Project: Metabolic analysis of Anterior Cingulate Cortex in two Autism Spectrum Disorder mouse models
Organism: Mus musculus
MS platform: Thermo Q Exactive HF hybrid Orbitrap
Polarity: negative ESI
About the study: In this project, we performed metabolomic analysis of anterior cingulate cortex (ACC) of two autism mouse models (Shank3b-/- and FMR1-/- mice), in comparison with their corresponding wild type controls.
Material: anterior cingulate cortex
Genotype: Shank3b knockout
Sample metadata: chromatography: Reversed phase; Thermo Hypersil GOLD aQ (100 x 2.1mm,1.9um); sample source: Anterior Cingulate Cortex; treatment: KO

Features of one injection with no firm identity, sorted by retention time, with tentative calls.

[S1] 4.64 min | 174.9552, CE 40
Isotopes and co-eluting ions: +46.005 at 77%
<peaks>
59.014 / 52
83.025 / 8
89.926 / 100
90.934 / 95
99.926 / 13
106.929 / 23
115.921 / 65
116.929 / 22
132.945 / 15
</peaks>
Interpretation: Reads as inorganic or metal-containing ion. Estimated probability 0.80.

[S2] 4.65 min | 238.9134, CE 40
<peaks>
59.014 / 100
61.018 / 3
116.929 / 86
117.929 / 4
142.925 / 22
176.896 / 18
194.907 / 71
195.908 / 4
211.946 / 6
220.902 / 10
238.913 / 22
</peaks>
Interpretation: Reads as inorganic or metal-containing ion. Estimated probability 0.80. The spectrum may be mixed.

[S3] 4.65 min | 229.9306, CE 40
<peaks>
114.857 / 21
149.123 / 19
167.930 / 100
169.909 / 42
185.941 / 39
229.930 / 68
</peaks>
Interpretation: Reads as inorganic or metal-containing ion. Estimated probability 0.80.

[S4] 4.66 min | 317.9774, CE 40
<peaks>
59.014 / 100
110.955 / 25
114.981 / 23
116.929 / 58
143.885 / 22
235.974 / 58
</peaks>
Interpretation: Reads as salt cluster ion (C6H11NO8PNaK-). Estimated probability 0.83.

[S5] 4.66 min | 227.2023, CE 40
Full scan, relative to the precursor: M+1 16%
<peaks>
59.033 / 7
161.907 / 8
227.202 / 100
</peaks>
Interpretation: Tentative composition C14H27O2-. A better scan would help confirm this.

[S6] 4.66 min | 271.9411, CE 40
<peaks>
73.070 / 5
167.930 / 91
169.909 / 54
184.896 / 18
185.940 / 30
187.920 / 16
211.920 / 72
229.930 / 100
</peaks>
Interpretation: Reads as inorganic or metal-containing ion. Estimated probability 0.80.

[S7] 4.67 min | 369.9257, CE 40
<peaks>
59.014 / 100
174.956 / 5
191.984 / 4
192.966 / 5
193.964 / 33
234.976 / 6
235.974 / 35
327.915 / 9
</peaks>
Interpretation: Reads as inorganic or metal-containing ion. Estimated probability 0.80.

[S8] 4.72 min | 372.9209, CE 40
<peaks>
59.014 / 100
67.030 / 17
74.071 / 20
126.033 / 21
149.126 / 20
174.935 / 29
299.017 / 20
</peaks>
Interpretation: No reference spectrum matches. No formula scored well.

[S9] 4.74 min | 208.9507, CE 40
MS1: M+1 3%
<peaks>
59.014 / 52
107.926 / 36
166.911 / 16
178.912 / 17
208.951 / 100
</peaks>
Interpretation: Reads as inorganic or metal-containing ion. Estimated probability 0.80.

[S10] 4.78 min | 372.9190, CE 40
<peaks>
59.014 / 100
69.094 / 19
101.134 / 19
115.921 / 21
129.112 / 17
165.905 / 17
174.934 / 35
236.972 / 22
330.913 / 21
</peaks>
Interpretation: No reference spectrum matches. No formula scored well.

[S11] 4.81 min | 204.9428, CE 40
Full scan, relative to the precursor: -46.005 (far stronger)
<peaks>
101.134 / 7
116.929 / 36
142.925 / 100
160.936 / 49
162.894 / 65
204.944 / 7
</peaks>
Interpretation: Reads as inorganic or metal-containing ion. Estimated probability 0.80.

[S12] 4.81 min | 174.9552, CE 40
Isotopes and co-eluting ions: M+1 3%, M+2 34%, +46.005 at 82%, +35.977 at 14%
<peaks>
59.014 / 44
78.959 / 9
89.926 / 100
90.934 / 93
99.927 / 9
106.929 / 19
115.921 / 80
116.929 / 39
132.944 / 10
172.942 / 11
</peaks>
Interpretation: Reads as inorganic or metal-containing ion. Estimated probability 0.80.

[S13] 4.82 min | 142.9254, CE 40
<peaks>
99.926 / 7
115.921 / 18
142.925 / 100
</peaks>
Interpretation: Tentative composition C3BrN2-.

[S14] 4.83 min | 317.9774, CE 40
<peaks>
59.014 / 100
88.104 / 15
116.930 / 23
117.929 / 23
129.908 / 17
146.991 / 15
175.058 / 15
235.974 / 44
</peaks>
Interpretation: Reads as inorganic or metal-containing ion. Estimated probability 0.80.

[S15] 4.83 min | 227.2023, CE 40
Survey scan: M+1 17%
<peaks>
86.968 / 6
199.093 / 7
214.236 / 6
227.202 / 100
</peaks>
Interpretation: Tentative composition C14H27O2-.

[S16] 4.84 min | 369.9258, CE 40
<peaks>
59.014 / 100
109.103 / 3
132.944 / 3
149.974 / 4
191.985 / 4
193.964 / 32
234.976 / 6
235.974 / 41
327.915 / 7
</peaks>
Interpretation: Reads as inorganic or metal-containing ion. Estimated probability 0.80.

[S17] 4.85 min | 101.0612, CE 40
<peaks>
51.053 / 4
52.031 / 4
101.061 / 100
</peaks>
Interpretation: Ion formula C5H9O2-; adduct and structure open. A better scan would help confirm this. The spectrum may be mixed.

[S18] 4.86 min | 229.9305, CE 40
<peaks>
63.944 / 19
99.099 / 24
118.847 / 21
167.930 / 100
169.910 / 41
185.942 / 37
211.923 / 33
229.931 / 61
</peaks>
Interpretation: Reads as inorganic or metal-containing ion. Estimated probability 0.80.

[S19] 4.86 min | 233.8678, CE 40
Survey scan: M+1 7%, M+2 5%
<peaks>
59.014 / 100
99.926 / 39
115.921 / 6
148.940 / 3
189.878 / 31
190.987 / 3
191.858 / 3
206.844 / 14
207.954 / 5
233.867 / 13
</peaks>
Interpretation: Reads as inorganic or metal-containing ion. Estimated probability 0.80.

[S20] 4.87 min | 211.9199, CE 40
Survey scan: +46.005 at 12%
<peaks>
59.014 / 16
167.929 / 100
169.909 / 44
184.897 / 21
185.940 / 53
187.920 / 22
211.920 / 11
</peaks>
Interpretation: Reads as inorganic or metal-containing ion. Estimated probability 0.80.

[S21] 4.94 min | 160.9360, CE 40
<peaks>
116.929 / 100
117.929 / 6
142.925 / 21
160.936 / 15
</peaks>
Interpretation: Reads as inorganic or metal-containing ion. Estimated probability 0.80.

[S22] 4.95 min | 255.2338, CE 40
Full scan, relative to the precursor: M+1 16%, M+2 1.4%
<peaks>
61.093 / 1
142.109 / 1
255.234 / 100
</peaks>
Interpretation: Tentative composition C16H31O2-. A better scan would help confirm this.

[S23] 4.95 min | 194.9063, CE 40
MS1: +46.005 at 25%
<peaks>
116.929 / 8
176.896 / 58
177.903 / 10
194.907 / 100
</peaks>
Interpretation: Reads as inorganic or metal-containing ion. Estimated probability 0.80.

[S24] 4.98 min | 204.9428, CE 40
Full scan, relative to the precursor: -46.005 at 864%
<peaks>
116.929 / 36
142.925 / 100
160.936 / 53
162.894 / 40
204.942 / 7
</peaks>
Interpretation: Reads as inorganic or metal-containing ion. Estimated probability 0.80.

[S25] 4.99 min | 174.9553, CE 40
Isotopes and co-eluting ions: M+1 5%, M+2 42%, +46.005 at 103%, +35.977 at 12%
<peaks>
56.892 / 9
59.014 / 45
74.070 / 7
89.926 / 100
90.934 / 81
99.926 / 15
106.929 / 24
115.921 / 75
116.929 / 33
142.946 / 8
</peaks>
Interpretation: Reads as inorganic or metal-containing ion. Estimated probability 0.80.
